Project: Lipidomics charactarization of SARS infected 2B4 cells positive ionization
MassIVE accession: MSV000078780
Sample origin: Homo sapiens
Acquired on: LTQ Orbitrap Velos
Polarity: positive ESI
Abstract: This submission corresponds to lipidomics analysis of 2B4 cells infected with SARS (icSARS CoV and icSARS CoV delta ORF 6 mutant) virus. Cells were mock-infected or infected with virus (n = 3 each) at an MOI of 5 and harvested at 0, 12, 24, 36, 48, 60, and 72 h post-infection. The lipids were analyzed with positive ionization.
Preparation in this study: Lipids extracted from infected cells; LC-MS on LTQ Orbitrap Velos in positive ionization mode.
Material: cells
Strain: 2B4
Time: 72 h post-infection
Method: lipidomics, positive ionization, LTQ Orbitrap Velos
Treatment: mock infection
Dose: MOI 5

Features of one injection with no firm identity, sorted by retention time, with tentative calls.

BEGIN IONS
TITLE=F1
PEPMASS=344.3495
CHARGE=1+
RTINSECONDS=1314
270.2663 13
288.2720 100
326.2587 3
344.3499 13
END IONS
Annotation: Best ion formula, uncertain: C21H46NO2+. Much of the strong signal is not assigned to this ion.

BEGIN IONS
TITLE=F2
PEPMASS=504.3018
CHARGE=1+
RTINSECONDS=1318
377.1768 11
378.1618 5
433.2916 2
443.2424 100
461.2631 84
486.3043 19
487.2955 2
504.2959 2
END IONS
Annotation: Ion formula C23H48NNaO7P+; adduct and structure open. A better scan would help confirm this.

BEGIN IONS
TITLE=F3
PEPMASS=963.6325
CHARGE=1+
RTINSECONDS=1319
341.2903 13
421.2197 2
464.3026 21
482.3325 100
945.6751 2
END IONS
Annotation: Ion formula C46H97N2O14P2+; adduct and structure open. A better scan would help confirm this. Estimated probability 0.92.

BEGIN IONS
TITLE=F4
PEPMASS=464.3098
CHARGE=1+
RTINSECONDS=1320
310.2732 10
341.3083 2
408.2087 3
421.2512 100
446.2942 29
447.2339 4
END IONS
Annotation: Ion formula C23H47NO6P+; adduct and structure open. A better scan would help confirm this. Much of the strong signal is not assigned to this ion.

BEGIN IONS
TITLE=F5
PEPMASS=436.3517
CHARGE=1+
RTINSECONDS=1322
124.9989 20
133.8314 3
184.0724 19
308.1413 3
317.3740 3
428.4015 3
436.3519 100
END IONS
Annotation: Best ion formula, uncertain: C23H51NO4P+. Estimated probability 0.82.
Ranked candidates: 2-[hydroxy(octadecoxy)phosphoryl]oxyethyl-trimethylazanium, CCCCCCCCCCCCCCCCCCOP(=O)([O-])OCC[N+](C)(C)C as [M+H]+: 0.34 | CCCCCCCCCCCCCCC(CCC)OP(=O)(O)OCC[N+](C)(C)C as [M]+: 0.07 | CCCCCCCCCCCCCCCCC(C)OP(=O)(O)OCC[N+](C)(C)C as [M]+: 0.06 | CCCCCCCCCCCOP(=O)([O-])OCC[N+](C)(C)CCCCCCCC as [M+H]+: 0.05 | something else: 0.48
Annotated peaks: 436.3519 C23H51NO4P+ (precursor) | 184.0724 C5H15NO4P+ | 124.9989 C2H6O4P+

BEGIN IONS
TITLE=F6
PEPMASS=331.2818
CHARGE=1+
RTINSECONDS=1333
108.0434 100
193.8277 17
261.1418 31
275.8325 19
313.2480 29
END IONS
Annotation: Ion formula C19H39O4+; adduct and structure open. A better scan would help confirm this.

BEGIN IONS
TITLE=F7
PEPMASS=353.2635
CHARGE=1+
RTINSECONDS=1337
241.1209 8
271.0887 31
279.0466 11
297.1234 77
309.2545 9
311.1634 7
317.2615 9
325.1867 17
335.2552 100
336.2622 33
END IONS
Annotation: Best ion formula, uncertain: C19H38NaO4+. Another ion of the same compound would help confirm this.

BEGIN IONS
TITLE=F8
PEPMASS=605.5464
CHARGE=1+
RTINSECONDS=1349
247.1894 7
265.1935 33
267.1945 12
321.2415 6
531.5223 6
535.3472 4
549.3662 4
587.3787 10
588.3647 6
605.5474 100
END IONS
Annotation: C39H73O4+; most likely C39H74O5 as [M+H-H2O]+. No structure assigned. Class: Glycerolipids. A better scan would help confirm this. Estimated probability 0.87.
Annotated peaks: 605.5474 C39H73O4+ (precursor) | 321.2415 C20H33O3+ | 267.1945 C16H27O3+ | 265.1935 C20H25+ | 247.1894 C13H27O4+

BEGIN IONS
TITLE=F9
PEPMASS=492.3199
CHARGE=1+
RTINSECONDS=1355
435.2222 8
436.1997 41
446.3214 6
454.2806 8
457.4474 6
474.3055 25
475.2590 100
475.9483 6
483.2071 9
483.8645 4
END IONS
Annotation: Ion formula C28H47NO4P+; adduct and structure open. Another ion of the same compound would help confirm this. Much of the strong signal is not assigned to this ion.

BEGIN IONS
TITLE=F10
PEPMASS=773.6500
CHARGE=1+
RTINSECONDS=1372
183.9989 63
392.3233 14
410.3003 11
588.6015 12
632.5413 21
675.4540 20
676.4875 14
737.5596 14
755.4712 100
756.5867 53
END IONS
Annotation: Best ion formula, uncertain: C44H90N2O6P+. A better scan would help confirm this.

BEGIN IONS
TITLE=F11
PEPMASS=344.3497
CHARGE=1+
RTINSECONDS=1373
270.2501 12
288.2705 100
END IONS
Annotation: Ion formula C21H46NO2+; adduct and structure open. A better scan would help confirm this. Much of the strong signal is not assigned to this ion.

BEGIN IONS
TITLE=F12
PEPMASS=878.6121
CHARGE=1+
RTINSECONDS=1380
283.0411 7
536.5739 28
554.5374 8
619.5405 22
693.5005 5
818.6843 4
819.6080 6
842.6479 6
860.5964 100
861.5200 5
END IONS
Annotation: Best ion formula, uncertain: C46H88NO14+. Another ion of the same compound would help confirm this.

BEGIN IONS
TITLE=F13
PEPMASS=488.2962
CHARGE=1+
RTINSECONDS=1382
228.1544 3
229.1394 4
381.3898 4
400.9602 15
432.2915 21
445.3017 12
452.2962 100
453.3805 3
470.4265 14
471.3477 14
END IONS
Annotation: Best ion formula, uncertain: C28H42NO6+. A better scan would help confirm this.

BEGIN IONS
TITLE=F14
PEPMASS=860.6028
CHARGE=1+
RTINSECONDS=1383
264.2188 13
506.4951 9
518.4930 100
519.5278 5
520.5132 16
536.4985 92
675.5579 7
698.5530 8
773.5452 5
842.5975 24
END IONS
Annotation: Ion formula C46H86NO13+; adduct and structure open.

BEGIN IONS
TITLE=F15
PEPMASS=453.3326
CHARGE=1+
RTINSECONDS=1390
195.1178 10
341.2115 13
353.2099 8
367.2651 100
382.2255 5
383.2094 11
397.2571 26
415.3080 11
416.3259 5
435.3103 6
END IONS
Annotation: Best ion formula, uncertain: C30H45O3+. A better scan would help confirm this.

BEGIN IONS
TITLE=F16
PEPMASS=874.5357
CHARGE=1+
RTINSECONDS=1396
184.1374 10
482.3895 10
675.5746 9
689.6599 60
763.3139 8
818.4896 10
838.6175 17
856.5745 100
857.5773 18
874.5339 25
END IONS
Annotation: Best ion formula, uncertain: C45H81NO13P+. Another ion of the same compound would help confirm this. Much of the strong signal is not assigned to this ion.

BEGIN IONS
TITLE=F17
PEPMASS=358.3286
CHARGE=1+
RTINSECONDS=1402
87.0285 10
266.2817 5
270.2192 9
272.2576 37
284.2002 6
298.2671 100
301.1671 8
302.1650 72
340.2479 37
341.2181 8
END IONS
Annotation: Ion formula C21H44NO3+; adduct and structure open. A better scan would help confirm this.

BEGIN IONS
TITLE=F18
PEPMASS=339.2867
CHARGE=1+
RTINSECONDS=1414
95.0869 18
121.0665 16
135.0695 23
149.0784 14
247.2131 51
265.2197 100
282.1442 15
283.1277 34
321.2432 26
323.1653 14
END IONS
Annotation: Best ion formula, uncertain: C21H39O3+. Much of the strong signal is not assigned to this ion.

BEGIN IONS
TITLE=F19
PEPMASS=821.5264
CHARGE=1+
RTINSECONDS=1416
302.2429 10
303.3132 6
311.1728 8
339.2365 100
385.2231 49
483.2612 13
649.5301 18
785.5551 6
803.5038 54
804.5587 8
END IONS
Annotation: C46H78O10P+; most likely C46H77O10P as [M+H]+. No structure assigned. Class: Glycerophospholipids. A better scan would help confirm this. Estimated probability 0.74.
Annotated peaks: 649.5301 C40H74O4P+ | 339.2365 C16H35O7+

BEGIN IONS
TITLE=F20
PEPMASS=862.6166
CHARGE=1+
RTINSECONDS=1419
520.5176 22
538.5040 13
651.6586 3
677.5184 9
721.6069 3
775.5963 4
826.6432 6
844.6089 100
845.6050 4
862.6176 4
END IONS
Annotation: A weak lead: Hex2Cer 34:1;O2, C46H87NO13, [M+H]+. A better scan would help confirm this. Estimated probability 0.65.
Annotated peaks: 862.6176 C46H88NO13+ (precursor) | 844.6089 C46H86NO12+ (H2O lost) | 677.5184 C37H73O10+

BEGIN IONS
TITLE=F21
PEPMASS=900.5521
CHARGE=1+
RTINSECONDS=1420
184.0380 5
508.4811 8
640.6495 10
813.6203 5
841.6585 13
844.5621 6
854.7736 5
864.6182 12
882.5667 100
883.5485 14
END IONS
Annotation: Best ion formula, uncertain: C47H83NO13P+. Another ion of the same compound would help confirm this.

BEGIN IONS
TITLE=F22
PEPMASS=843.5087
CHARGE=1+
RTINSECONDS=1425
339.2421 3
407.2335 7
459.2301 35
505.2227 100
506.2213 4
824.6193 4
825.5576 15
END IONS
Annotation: Best ion formula, uncertain: C46H77NaO10P+. A better scan would help confirm this.

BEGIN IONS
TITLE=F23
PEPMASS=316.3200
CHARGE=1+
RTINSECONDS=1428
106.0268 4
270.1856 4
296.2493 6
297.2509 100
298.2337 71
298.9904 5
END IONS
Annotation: Best ion formula, uncertain: C19H42NO2+. A better scan would help confirm this.

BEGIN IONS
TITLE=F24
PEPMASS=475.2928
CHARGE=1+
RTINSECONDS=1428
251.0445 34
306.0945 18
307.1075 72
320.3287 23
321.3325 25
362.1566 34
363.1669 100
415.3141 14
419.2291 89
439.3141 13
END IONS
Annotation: Ion formula C28H44O4P+; adduct and structure open. A better scan would help confirm this.

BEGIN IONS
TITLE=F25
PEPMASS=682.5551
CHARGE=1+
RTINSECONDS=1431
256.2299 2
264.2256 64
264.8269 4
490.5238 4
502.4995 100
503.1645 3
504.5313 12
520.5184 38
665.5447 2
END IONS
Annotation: Likely inorganic or metal-containing ion. Estimated probability 0.80.

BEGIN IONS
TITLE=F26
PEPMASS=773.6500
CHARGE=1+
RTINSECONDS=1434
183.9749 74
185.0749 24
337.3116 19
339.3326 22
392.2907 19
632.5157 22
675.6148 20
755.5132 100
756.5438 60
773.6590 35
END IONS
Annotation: Best ion formula, uncertain: C44H90N2O6P+. A better scan would help confirm this.

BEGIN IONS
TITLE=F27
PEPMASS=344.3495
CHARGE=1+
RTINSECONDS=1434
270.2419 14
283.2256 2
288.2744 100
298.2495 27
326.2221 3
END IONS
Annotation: Best ion formula, uncertain: C21H46NO2+. A better scan would help confirm this. Much of the strong signal is not assigned to this ion.

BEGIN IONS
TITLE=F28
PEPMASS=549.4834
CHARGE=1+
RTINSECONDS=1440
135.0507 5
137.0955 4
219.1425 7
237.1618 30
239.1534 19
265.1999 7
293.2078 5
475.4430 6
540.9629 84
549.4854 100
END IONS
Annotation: Ion formula C35H65O4+; adduct and structure open. A better scan would help confirm this.

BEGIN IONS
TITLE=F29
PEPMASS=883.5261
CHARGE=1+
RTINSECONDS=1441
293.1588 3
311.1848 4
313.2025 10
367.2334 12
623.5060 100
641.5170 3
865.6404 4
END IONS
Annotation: Likely the lipid PI 38:6 (C47H79O13P, [M+H]+). Estimated probability 0.82.
Annotated peaks: 623.5060 C34H71O9+

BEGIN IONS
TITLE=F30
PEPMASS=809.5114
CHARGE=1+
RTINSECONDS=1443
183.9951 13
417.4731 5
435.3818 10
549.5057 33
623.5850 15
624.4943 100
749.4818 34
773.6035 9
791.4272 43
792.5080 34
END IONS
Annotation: Best ion formula, uncertain: C41H78O13P+. A better scan would help confirm this.
